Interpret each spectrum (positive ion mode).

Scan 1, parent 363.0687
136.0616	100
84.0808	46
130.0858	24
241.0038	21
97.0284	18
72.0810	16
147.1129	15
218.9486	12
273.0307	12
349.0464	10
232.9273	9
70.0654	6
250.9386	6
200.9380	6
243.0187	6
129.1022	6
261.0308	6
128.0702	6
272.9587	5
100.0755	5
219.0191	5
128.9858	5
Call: Small ions: 147.1129 C6H15N2O2+, 136.0616 C5H6N5+, 130.0858 C6H12NO2+, 129.1022 C6H13N2O+, 128.0702 C6H10NO2+, 97.0284 C5H5O2+, 84.0808 C5H10N+, 72.0810 C4H10N+, 70.0654 C4H8N+. Commonly read as 136.0616 (protonated adenine), 84.0808 (lysine or pipecolate immonium), though other structures fit. Ranked ion formulas (unconfirmed): C14H15N6O2S2+ (67% of fragment height). tR 17 s.

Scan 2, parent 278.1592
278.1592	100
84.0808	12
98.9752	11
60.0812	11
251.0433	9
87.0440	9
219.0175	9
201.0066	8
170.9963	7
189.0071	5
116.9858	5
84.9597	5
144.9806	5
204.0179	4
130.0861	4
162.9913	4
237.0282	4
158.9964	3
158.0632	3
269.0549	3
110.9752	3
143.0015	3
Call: Small ions: 130.0861 C6H12NO2+, 87.0440 C4H7O2+, 84.0808 C5H10N+, 60.0812 C3H10N+. Commonly read as 84.0808 (lysine or pipecolate immonium), though other structures fit. tR 17 s.

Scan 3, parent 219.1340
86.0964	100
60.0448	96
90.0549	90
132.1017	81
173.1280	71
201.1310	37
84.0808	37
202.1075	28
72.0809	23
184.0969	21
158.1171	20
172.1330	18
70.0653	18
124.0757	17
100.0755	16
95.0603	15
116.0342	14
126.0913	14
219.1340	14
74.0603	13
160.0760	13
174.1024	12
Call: [M+H]+ of C9H18N2O4; a weak lead is Serylleucine, CC(C)CC(NC(=O)C(N)CO)C(=O)O or something close to it. Class: Carboxylic acids and derivatives. tR 31 s.
Possible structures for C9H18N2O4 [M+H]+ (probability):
  19% Serylleucine, CC(C)CC(NC(=O)C(N)CO)C(=O)O
  19% Ser-Ile, CCC(C)C(NC(=O)C(N)CO)C(=O)O
  62% none of these
Peak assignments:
  219.1340: C9H19N2O4+ precursor
  202.1075: C9H16NO4+ loss of NH3
  184.0969: C9H14NO3+ loss of H2O + NH3
  173.1280: C8H17N2O2+ loss of CH2O2
  158.1171: C8H16NO2+ loss of CH3NO2
  132.1017: C6H14NO2+ loss of C3H5NO2
  126.0913: C7H12NO+ loss of C2H7NO3
  124.0757: C7H10NO+ loss of C2H9NO3
  116.0342: C4H6NO3+
  100.0755: C5H10NO+
  95.0603: C5H7N2+
  90.0549: C3H8NO2+
  86.0964: C5H12N+
  84.0808: C5H10N+
  74.0603: C3H8NO+
  72.0809: C4H10N+
  70.0653: C4H8N+
  60.0448: C2H6NO+

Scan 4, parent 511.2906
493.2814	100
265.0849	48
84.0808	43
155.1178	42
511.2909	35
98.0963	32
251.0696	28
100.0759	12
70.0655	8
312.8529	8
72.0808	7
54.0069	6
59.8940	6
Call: Likely formula C28H38N4O5 ([M+H]+, ion C28H39N4O5+). tR 35 s.
Peak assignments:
  511.2909: C28H39N4O5+ precursor
  493.2814: C28H37N4O4+ loss of H2O
  265.0849: C17H13O3+
  251.0696: C16H11O3+
  155.1178: C8H15N2O+
  100.0759: C5H10NO+
  98.0963: C6H12N+
  84.0808: C5H10N+
  72.0808: C4H10N+
  70.0655: C4H8N+

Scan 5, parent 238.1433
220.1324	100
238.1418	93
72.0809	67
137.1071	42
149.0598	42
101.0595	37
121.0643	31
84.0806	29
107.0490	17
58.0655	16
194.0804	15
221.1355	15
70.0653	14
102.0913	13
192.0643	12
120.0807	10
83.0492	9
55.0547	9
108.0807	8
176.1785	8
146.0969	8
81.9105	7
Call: Neutral losses: H2O to 220.1324. Small ions: 146.0969 C10H12N+, 120.0807 C8H10N+, 108.0807 C7H10N+, 107.0490 C7H7O+, 102.0913 C5H12NO+, 101.0595 C5H9O2+, 84.0806 C5H10N+, 83.0492 C5H7O+, 72.0809 C4H10N+, 70.0653 C4H8N+, 58.0655 C3H8N+, 55.0547 C4H7+. Commonly read as 84.0806 (lysine or pipecolate immonium), though other structures fit. tR 46 s.

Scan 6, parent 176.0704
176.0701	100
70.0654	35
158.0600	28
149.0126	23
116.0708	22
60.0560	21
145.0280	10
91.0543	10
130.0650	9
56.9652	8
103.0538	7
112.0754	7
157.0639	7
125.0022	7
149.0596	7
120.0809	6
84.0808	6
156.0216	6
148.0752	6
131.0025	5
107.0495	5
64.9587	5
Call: Likely formula C10H9NO2 ([M+H]+, ion C10H10NO2+). tR 48 s.

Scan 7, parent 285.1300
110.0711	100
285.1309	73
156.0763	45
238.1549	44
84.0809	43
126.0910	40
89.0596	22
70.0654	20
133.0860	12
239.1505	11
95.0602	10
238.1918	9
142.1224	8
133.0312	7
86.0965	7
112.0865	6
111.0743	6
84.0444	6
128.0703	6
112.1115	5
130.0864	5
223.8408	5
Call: Small ions: 156.0763 C6H10N3O2+, 142.1224 C8H16NO+, 133.0860 C6H13O3+, 128.0703 C6H10NO2+, 126.0910 C7H12NO+, 112.1115 C7H14N+, 112.0865 C5H10N3+, 110.0711 C5H8N3+, 89.0596 C4H9O2+, 84.0809 C5H10N+, 84.0444 C4H6NO+, 70.0654 C4H8N+. Commonly read as 110.0711 (histidine immonium), 89.0596 (polyethylene glycol unit), 84.0809 (lysine or pipecolate immonium), though other structures fit. tR 54 s.

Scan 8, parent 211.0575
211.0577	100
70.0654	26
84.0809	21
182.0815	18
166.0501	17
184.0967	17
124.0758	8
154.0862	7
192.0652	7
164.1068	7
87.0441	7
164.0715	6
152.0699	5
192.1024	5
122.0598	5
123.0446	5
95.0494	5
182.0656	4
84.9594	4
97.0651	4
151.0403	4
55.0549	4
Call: Small ions: 97.0651 C6H9O+, 95.0494 C6H7O+, 87.0441 C4H7O2+. tR 58 s.

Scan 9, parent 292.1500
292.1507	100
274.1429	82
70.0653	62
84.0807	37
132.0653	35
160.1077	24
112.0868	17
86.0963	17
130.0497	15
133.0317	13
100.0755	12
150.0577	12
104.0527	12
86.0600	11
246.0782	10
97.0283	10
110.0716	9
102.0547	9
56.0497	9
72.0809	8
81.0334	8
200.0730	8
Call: Neutral losses: C5H8O4 to 160.1077, C6H12O6 to 112.0868. Small ions: 160.1077 C6H14N3O2+, 132.0653 C5H10NO3+, 130.0497 C5H8NO3+, 112.0868 C5H10N3+, 102.0547 C4H8NO2+, 100.0755 C5H10NO+, 97.0283 C5H5O2+, 86.0963 C5H12N+, 86.0600 C4H8NO+, 84.0807 C5H10N+, 81.0334 C5H5O+, 72.0809 C4H10N+, 70.0653 C4H8N+, 56.0497 C3H6N+. Commonly read as 86.0963 (leucine or isoleucine immonium), 84.0807 (lysine or pipecolate immonium), 70.0653 (proline immonium), though other structures fit. tR 59 s.

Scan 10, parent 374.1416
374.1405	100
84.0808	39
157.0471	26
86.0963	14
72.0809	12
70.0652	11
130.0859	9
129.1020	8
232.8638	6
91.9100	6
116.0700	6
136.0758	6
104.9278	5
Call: Ranked ion formulas (unconfirmed): C14H25NNaO9+ (75% of fragment height). The first would be C14H25NO9 as [M+Na]+. If C14H25NNaO9+: peaks explained: 157.0471 C5H10NaO4+, 136.0758 C8H10NO+, 130.0859 C6H12NO2+, 116.0700 C5H10NO2+, 86.0963 C5H12N+, 84.0808 C5H10N+, 72.0809 C4H10N+, 70.0652 C4H8N+. tR 59 s.

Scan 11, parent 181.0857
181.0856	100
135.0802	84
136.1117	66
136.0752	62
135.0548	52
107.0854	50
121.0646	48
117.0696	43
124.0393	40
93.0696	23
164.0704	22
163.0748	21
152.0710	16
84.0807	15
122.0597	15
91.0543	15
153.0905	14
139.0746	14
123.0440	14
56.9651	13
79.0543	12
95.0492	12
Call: Neutral losses: CH2O2 to 135.0802, C2H4O2 to 121.0646, CH2O2 + H2O to 117.0696, C2H2O3 to 107.0854. Small ions: 152.0710 C8H10NO2+, 136.0752 C8H10NO+, 135.0802 C9H11O+, 124.0393 C6H6NO2+, 123.0440 C7H7O2+, 122.0597 C7H8NO+, 121.0646 C8H9O+, 117.0696 C9H9+, 107.0854 C8H11+, 95.0492 C6H7O+, 93.0696 C7H9+, 91.0543 C7H7+, 79.0543 C6H7+. Commonly read as 136.0752 (tyrosine immonium), 91.0543 (benzyl or tropylium), though other structures fit. tR 61 s.

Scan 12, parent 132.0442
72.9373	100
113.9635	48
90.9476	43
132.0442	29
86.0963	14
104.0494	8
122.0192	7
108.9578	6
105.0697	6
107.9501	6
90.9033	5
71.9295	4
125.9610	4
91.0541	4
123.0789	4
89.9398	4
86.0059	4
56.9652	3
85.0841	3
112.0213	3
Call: Small ions: 104.0494 C7H6N+. tR 63 s.

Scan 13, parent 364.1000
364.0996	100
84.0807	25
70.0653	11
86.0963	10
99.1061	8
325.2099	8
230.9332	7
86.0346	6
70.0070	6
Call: Small ions: 86.0963 C5H12N+, 84.0807 C5H10N+, 70.0653 C4H8N+. Commonly read as 86.0963 (leucine or isoleucine immonium), 84.0807 (lysine or pipecolate immonium), 70.0653 (proline immonium), though other structures fit. tR 64 s.

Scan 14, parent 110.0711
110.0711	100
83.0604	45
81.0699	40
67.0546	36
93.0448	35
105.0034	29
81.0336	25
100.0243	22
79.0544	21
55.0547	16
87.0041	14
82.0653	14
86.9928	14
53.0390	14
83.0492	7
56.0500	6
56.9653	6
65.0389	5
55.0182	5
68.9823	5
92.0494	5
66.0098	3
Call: Likely formula C5H7N3 ([M+H]+, ion C5H8N3+). tR 67 s.

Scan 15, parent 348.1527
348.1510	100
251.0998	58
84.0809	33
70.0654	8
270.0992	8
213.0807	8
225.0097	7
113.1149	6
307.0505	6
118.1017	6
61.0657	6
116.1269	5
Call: Ion formula probably C15H23N3NaO5+. tR 70 s.
Possible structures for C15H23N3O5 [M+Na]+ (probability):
  10% CC(=O)N1CCCC1C(=O)NC(C)C(=O)N1CCCC1C(=O)O
  90% none of these
Peak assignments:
  348.1510: C15H23N3NaO5+ precursor
  251.0998: C10H16N2NaO4+ loss of C5H7NO
  84.0809: C5H10N+
  70.0654: C4H8N+
  61.0657: C3H9O+

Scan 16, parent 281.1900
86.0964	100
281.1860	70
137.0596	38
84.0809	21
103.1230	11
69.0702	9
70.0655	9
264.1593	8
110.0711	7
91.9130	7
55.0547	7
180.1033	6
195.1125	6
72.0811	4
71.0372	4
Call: Small ions: 103.1230 C5H15N2+, 86.0964 C5H12N+, 70.0655 C4H8N+, 69.0702 C5H9+, 55.0547 C4H7+. Commonly read as 86.0964 (leucine or isoleucine immonium), though other structures fit. tR 72 s.

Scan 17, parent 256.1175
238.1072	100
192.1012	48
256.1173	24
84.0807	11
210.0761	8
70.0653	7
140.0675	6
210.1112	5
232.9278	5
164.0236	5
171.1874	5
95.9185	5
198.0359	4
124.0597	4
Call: Ion formula probably C12H18NO5+. tR 83 s.
Peak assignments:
  256.1173: C12H18NO5+ precursor
  238.1072: C12H16NO4+ loss of H2O
  210.0761: C10H12NO4+ loss of C2H6O
  192.1012: C11H14NO2+ loss of CH2O2 + H2O
  124.0597: C3H10NO4+
  84.0807: C5H10N+
  70.0653: C4H8N+

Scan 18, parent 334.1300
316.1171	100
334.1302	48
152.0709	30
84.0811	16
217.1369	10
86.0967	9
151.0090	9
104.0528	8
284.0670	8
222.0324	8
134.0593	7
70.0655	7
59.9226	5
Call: Small ions: 152.0709 C8H10NO2+, 86.0967 C5H12N+, 84.0811 C5H10N+, 70.0655 C4H8N+. Commonly read as 84.0811 (lysine or pipecolate immonium), though other structures fit. tR 88 s.

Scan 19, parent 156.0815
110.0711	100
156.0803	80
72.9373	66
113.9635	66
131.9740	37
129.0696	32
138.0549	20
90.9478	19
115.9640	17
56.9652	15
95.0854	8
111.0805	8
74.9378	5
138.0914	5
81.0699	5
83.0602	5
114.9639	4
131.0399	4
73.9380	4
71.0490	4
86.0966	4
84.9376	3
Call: Ion formula probably C11H10N+. Some main peaks are unassigned, so the spectrum may be mixed. tR 90 s.

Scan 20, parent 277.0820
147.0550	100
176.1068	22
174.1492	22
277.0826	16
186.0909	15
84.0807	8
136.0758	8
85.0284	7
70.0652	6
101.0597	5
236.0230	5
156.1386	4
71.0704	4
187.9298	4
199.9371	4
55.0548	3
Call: Small ions: 136.0758 C8H10NO+, 85.0284 C4H5O2+, 70.0652 C4H8N+. Ranked ion formulas (unconfirmed): C13H13N2O5+ (60% of fragment height). tR 91 s.

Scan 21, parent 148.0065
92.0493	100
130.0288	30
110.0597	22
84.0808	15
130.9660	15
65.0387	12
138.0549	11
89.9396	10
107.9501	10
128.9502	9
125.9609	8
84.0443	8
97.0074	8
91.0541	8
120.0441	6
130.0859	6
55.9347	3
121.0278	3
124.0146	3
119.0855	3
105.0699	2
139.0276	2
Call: Small ions: 84.0443 C4H6NO+. tR 103 s.

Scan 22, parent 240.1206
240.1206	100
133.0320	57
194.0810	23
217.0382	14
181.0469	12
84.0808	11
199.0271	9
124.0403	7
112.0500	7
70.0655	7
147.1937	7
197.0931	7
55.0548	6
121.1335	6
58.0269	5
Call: Neutral losses: C3H9N to 181.0469. Small ions: 84.0808 C5H10N+, 70.0655 C4H8N+. Commonly read as 84.0808 (lysine or pipecolate immonium), though other structures fit. tR 109 s.

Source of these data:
Sample origin: Mus musculus
Mass spectrometer: Q Exactive
This injection: latitude and longitude as deposited: 42.06 N, 87.67 W; time: post stress; sleep: ad libitum; material: stool; treatment: MV; extract: methanol-water (1:1); strain: C57BL/6N; method: C18 reverse phase, positive mode, Q Exactive
Title: ONR Primary - Stool
MassIVE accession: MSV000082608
